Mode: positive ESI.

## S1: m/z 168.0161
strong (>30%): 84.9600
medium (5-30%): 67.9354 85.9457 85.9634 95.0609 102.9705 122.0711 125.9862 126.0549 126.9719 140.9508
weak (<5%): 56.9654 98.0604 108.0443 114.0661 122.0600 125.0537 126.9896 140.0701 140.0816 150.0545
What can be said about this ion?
Likely inorganic or metal-containing ion. Retention 7.8 min.

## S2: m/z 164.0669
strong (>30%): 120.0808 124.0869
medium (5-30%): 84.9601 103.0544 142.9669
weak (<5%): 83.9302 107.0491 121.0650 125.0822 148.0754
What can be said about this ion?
By mass alone: 103.0544 C8H7+. Formula: undetermined. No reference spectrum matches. Retention 7.8 min.

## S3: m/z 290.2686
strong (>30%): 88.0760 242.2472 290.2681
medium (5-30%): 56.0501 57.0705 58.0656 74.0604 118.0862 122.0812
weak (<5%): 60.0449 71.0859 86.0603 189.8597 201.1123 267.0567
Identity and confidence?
Likely formula C16H35NO3 ([M+H]+, ion C16H36NO3+). Retention 7.8 min.
Fragment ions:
  56.0501: C3H6N+
  57.0705: C4H9+
  58.0656: C3H8N+
  71.0859: C5H11+
  74.0604: C3H8NO+
  88.0760: C4H10NO+
  118.0862: C5H12NO2+
  122.0812: C4H12NO3+
  242.2472: C15H32NO+
  290.2681: C16H36NO3+ (precursor)
Candidates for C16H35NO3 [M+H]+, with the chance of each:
  N,N-bis(2-hydroxyethyl)dodecan-1-amine oxide, CCCCCCCCCCCC[N+]([O-])(CCO)CCO: 0.49
  none of these: 0.51

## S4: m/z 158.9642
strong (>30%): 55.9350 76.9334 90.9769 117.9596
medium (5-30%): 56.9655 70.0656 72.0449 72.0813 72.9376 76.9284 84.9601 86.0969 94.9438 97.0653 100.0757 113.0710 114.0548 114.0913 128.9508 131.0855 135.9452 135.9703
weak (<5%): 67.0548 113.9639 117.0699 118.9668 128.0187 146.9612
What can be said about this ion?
Likely inorganic or metal-containing ion. Retention 7.6 min.

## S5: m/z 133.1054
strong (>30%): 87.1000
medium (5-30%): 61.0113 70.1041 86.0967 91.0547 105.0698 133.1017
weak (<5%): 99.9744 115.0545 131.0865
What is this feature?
Mass differences fit CH2O2 to 87.1000. Formula: undetermined. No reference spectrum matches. Retention 7.7 min.

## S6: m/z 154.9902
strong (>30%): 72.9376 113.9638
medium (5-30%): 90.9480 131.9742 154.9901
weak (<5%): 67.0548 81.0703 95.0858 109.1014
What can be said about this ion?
Likely inorganic or metal-containing ion. Retention 7.9 min.

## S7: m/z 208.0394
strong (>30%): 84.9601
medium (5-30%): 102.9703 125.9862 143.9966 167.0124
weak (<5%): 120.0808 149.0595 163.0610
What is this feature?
Likely inorganic or metal-containing ion. Retention 7.7 min.

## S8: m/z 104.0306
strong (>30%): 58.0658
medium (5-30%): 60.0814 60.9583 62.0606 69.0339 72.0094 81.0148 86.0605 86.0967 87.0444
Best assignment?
Formula: undetermined. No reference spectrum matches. Retention 7.8 min.

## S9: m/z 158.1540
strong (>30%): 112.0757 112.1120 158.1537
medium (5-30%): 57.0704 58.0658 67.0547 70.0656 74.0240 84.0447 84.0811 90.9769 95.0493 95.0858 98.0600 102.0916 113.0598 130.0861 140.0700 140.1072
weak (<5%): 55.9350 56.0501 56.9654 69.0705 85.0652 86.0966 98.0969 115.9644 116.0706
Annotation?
Best ion formula, uncertain: C9H20NO+. Retention 7.7 min.

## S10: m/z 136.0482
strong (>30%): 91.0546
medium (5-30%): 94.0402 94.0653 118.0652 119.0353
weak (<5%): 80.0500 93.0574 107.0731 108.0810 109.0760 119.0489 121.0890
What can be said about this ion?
The ion is C4H7N3NaO+. Another ion of the same compound would help confirm this. Retention 7.7 min.

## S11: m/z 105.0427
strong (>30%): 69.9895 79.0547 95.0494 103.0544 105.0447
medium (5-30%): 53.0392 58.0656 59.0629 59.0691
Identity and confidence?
Formula: undetermined. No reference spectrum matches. Retention 7.8 min.

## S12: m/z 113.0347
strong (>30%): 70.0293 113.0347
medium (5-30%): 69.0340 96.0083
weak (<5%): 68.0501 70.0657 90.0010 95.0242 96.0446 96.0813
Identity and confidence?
[M+H]+ of C4H4N2O2; a weak lead is Uracil, O=c1cc[nH]c(=O)[nH]1 or something close to it. Retention 7.9 min.
Fragment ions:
  70.0293: C3H4NO+
  95.0242: C4H3N2O+
  96.0083: C4H2NO2+
  113.0347: C4H5N2O2+ (precursor)
Candidates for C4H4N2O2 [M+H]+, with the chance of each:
  Uracil, O=c1cc[nH]c(=O)[nH]1: 0.49
  none of these: 0.51

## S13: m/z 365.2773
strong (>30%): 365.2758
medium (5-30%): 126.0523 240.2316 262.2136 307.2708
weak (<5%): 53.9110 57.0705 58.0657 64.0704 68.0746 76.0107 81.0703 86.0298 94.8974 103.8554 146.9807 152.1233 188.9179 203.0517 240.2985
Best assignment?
[M+Na]+ of C19H38N2O3; probably Lauramidopropyl betaine, CCCCCCCCCCCC(=O)NCCC[N+](C)(C)CC(=O)[O-] or a near isomer. Class: Carboxylic acids and derivatives. Retention 7.8 min.
Fragment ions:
  57.0705: C4H9+
  58.0657: C3H8N+
  81.0703: C6H9+
  126.0523: C4H9NNaO2+
  240.2316: C15H30NO+
  262.2136: C15H29NNaO+
  365.2758: C19H38N2NaO3+ (precursor)
Candidates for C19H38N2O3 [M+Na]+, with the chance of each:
  Lauramidopropyl betaine, CCCCCCCCCCCC(=O)NCCC[N+](C)(C)CC(=O)[O-]: 0.90
  none of these: 0.10

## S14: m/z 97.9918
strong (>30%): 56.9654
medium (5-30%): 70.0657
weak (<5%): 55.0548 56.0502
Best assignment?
Likely inorganic or metal-containing ion. Retention 7.8 min.

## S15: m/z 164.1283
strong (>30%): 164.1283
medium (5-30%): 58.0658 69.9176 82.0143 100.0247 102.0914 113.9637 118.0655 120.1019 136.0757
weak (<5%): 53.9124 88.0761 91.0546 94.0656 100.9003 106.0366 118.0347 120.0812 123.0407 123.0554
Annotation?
Best ion formula, uncertain: C7H18NO3+. The call may need more than this one scan. Retention 7.9 min.

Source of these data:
Acquired on: Q Exactive Plus
Run type: blank
Study: acute stage Chagas disease carnitine treatment, large intestine (negative mode)
Accession: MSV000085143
